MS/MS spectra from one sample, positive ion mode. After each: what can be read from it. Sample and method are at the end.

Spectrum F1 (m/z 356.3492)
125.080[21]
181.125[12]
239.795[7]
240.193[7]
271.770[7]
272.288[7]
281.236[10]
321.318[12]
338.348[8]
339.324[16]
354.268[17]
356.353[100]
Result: Ion formula probably C22H46NO2+. Retention 8.5 min.

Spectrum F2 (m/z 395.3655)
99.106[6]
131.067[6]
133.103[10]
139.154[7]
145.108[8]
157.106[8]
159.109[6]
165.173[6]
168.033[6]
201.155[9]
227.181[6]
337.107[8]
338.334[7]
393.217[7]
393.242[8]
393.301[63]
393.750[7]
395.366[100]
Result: Ion formula probably C29H47+. This scan alone may not settle the call. Retention 8.4 min.

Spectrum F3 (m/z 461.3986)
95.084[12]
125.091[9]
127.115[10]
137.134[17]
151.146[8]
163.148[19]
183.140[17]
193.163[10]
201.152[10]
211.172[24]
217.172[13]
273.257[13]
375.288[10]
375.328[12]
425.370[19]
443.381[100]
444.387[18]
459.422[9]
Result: Ion formula probably C30H53O3+. Some main peaks are unassigned, so the spectrum may be mixed. Retention 8.5 min.

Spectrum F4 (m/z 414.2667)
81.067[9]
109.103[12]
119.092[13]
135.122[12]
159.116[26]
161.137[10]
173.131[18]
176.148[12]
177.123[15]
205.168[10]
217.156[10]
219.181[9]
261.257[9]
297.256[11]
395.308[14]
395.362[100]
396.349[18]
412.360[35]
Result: By mass alone: 109.103 C8H13+. Retention 8.4 min.

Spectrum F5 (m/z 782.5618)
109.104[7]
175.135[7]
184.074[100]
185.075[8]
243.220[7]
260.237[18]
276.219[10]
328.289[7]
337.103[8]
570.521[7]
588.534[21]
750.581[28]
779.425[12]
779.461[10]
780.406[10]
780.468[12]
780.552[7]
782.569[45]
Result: A weak lead: PC 36:4, C44H80NO8P, [M+H]+. Retention 8.5 min.
Assigned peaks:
782.569: precursor
276.219: C14H30NO4+
260.237: C18H30N+
175.135: C9H19O3+

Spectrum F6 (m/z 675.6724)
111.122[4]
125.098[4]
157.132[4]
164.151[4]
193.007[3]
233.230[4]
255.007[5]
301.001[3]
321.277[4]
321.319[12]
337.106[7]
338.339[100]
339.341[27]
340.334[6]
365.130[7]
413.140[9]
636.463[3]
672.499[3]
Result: Likely the lipid FA 22:1 amide (C22H43NO, [2M+H]+). This ion alone may not settle the call. Retention 8.4 min.
Assigned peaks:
338.339: C22H44NO+
321.319: C22H41O+
321.277: C21H37O2+

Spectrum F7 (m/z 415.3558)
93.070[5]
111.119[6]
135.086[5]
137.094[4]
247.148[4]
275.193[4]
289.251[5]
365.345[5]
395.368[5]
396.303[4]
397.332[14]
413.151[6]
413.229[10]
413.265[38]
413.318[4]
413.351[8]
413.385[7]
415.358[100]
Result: Ion formula probably C28H47O2+. This scan alone may not settle the call. Retention 8.4 min.

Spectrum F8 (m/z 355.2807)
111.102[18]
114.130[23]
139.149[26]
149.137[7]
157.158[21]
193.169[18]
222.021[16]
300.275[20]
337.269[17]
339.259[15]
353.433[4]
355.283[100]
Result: Neutral losses: H2O to 337.269. By mass alone: 139.149 C10H19+. Retention 8.5 min.

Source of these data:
Sample origin: Homo sapiens
Mass spectrometer: maXis
Preparation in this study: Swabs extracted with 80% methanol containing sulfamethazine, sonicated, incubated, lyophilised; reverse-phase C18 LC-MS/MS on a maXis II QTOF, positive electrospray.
Run details: treatment: decomposition of donor body outdoors; method: reverse phase C18, positive ESI, maXis II; material: skin swab; extract: 80% methanol; clinical group: deceased
Title: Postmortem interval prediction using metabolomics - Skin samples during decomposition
